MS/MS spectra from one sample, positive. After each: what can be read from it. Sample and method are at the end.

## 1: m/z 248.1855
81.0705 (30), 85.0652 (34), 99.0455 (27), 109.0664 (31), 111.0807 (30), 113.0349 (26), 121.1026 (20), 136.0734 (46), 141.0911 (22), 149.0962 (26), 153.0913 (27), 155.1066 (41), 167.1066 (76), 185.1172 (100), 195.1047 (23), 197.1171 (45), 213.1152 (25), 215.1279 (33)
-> Ion formula probably C12H26NO4+. RT = 71 s

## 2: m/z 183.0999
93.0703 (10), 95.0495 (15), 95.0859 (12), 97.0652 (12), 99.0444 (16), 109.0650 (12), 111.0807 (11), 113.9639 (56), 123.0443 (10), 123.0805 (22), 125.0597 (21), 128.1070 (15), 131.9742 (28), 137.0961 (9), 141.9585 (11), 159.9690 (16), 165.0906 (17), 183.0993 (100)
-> Ion formula C8H16NaO3+; adduct and structure open. May be an in-source fragment. RT = 70 s

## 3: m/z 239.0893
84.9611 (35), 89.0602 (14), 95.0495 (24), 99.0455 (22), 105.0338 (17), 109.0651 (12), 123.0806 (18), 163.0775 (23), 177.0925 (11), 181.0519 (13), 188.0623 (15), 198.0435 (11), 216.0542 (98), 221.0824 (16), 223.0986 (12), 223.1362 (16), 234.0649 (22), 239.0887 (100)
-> Ion formula probably C10H16NaO5+. This scan alone may not settle the call. Much of the strong signal is not assigned to this ion. RT = 66 s

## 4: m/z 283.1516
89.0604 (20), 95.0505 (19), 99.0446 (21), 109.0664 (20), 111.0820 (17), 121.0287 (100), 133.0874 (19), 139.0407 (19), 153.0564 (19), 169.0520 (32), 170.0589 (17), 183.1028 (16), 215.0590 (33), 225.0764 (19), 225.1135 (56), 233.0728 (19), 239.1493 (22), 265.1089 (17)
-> By mass alone: 99.0446 C5H7O2+, 89.0604 C4H9O2+. Commonly read as 89.0604 (polyethylene glycol unit), though other structures fit. RT = 72 s

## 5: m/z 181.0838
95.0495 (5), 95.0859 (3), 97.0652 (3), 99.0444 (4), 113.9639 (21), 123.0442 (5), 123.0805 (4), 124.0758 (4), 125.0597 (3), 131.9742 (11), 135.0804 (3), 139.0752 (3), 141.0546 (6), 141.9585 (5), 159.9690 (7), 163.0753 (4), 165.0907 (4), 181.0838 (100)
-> Ion formula C8H14NaO3+; adduct and structure open. Another ion of the same compound would help confirm this. RT = 71 s

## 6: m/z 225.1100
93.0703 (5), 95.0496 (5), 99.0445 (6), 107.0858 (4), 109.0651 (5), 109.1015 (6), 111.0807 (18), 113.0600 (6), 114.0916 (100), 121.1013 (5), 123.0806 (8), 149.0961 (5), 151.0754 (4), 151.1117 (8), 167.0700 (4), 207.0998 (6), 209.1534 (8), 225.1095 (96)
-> Ion formula probably C10H18NaO4+. RT = 70 s

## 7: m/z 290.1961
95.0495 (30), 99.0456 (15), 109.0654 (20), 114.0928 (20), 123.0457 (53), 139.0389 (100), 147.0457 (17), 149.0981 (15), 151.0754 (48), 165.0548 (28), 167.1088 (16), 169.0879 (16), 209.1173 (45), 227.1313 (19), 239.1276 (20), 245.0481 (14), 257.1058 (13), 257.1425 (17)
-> Ion formula probably C14H28NO5+. RT = 70 s

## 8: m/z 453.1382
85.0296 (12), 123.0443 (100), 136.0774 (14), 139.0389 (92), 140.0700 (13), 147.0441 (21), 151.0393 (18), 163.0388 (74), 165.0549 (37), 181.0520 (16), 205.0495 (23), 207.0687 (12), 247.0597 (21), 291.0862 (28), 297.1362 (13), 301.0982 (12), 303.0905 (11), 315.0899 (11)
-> [M+H]+ of C21H24O11; a weak lead is Catechin 7-O-glucopyranoside, OCC1OC(Oc2cc(O)c3c(c2)OC(c2ccc(O)c(O)c2)C(O)C3)C(O)C(O)C1O or something close to it. Likely class: Flavonoids. RT = 73 s.
Ranked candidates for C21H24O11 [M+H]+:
  Catechin 7-O-glucopyranoside, OCC1OC(Oc2cc(O)c3c(c2)OC(c2ccc(O)c(O)c2)C(O)C3)C(O)C(O)C1O: 9%
  Catechin-5-O-glucoside, OCC1OC(Oc2cc(O)cc3c2CC(O)C(c2ccc(O)c(O)c2)O3)C(O)C(O)C1O: 5%
  not listed: 86%
Fragment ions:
  123.0443 C7H7O2+
  139.0389 C7H7O3+
  147.0441 C9H7O2+
  151.0393 C8H7O3+
  163.0388 C9H7O3+
  165.0549 C9H9O3+
  205.0495 C11H9O4+
  247.0597 C13H11O5+
  291.0862 C15H15O6+ (loss of C6H10O5)
  303.0905 C9H19O11+ (loss of C12H6)

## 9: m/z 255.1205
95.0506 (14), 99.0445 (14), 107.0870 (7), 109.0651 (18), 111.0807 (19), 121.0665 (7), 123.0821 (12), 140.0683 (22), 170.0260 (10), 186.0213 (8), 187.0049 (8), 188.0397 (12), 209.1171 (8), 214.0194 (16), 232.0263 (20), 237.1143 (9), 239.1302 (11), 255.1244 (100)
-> By mass alone: 111.0807 C7H11O+, 99.0445 C5H7O2+. RT = 69 s

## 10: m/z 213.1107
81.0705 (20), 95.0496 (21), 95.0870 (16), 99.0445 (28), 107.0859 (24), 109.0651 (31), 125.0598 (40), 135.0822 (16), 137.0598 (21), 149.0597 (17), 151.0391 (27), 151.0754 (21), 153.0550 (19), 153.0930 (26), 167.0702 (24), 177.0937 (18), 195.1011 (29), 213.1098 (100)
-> Precursor loses H2O to 195.1011, C2H6O to 167.0702. By mass alone: 153.0550 C8H9O3+, 125.0598 C7H9O2+, 109.0651 C7H9O+, 107.0859 C8H11+, 99.0445 C5H7O2+, 95.0496 C6H7O+, 81.0705 C6H9+. RT = 70 s

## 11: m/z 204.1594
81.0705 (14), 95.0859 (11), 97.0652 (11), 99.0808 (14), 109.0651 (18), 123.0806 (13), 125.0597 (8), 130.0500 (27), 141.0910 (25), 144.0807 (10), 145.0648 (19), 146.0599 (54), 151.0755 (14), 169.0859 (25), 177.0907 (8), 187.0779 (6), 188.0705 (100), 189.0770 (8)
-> Ion formula probably C10H22NO3+. Much of the strong signal is not assigned to this ion. RT = 72 s

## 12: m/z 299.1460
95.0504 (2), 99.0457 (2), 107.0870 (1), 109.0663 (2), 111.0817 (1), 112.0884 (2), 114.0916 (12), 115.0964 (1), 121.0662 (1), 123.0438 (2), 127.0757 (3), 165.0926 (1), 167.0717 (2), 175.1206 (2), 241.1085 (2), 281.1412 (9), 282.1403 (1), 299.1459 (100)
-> Ion formula probably C11H19N6O4+. This scan alone may not settle the call. RT = 69 s

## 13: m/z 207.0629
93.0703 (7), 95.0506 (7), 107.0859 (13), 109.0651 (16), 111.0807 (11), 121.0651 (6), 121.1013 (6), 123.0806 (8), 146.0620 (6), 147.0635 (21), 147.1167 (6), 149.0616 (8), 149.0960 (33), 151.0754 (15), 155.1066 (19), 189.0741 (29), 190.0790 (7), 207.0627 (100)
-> Ion formula probably C9H12NaO4+. Another ion of the same compound would help confirm this. RT = 65 s

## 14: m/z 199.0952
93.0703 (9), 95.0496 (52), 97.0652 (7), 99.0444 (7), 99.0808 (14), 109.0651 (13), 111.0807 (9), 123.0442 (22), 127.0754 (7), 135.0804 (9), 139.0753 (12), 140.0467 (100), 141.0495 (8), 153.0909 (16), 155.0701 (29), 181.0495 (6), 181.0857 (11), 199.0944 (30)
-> Ion formula probably C10H15O4+. This scan alone may not settle the call. RT = 66 s.
Fragment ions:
  93.0703 C7H9+ (loss of C3H6O4)
  95.0496 C6H7O+ (loss of C4H8O3)
  97.0652 C6H9O+ (loss of C4H6O3)
  99.0444 C5H7O2+ (loss of C5H8O2)
  99.0808 C6H11O+ (loss of C4H4O3)
  109.0651 C7H9O+ (loss of C3H6O3)
  111.0807 C7H11O+ (loss of C3H4O3)
  123.0442 C7H7O2+ (loss of C3H8O2)
  127.0754 C7H11O2+ (loss of C3H4O2)
  139.0753 C8H11O2+ (loss of C2H4O2)
  140.0467 C7H8O3+•
  155.0701 C8H11O3+ (loss of C2H4O)
  181.0857 C10H13O3+ (loss of H2O)
  199.0944 precursor

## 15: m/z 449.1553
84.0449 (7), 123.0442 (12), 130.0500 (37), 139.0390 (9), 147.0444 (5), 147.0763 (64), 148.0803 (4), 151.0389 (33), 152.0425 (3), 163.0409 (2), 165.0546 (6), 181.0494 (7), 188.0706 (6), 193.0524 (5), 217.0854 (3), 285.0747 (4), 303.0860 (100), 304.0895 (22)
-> C21H25N2O9+; most likely C21H24N2O9 as [M+H]+. No structure assigned. RT = 68 s.
Ranked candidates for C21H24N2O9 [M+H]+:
  NC(=O)CCC(NCc1c(O)cc(O)c2c1OC(c1ccc(O)c(O)c1)C(O)C2)C(=O)O (in silico): 15%
  not listed: 85%
Fragment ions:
  84.0449 C4H6NO+
  123.0442 C7H7O2+
  130.0500 C5H8NO3+
  139.0390 C7H7O3+
  147.0444 C9H7O2+
  147.0763 C5H11N2O3+
  151.0389 C8H7O3+
  165.0546 C9H9O3+
  181.0494 C9H9O4+
  188.0706 C11H10NO2+
  303.0860 C16H15O6+ (loss of C5H10N2O3)

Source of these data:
Listed for the study as a whole: Homo sapiens, environmental samples
Acquired on: Orbitrap (Q-Exactive)
Preparation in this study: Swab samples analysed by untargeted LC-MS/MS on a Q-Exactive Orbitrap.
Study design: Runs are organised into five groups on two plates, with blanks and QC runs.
Material: swab
